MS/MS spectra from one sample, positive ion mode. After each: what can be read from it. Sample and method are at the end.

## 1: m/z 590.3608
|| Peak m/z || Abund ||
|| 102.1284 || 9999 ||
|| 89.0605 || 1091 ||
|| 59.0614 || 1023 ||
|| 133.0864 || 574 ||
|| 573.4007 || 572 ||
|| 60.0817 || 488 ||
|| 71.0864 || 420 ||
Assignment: By mass alone: 102.1284 C6H16N+, 89.0605 C4H9O2+, 59.0614 C2H7N2+. tR 204 s.

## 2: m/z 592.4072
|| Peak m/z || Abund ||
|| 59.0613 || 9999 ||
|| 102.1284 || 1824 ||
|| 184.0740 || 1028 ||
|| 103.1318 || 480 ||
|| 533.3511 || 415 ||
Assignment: By mass alone: 102.1284 C6H16N+, 59.0613 C2H7N2+. tR 209 s.

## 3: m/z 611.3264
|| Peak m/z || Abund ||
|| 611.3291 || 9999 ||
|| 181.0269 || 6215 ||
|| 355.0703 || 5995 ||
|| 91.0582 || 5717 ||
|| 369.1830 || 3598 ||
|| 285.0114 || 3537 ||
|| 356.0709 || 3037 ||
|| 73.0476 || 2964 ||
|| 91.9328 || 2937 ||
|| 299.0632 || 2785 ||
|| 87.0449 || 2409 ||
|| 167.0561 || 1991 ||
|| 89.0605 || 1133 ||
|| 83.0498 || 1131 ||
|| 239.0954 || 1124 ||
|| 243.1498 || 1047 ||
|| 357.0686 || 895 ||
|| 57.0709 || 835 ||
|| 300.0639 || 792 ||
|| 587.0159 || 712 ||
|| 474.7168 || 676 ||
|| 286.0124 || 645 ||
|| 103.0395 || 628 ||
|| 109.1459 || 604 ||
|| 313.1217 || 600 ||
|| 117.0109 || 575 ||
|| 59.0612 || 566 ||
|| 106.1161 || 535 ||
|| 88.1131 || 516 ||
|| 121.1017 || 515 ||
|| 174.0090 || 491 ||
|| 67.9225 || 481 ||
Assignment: By mass alone: 121.1017 C9H13+, 103.0395 C4H7O3+, 89.0605 C4H9O2+, 88.1131 C5H14N+, 87.0449 C4H7O2+, 59.0612 C2H7N2+, 57.0709 C4H9+. Possible markers: 89.0605 (polyethylene glycol unit). tR 262 s.

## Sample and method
Source: Homo sapiens
Mass spectrometer: Q-Exactive
Preparation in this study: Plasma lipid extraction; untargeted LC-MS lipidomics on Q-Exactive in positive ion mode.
Method: positive mode LC-MS, Q-Exactive
Material: plasma
Clinical group: early-stage lung cancer
Study: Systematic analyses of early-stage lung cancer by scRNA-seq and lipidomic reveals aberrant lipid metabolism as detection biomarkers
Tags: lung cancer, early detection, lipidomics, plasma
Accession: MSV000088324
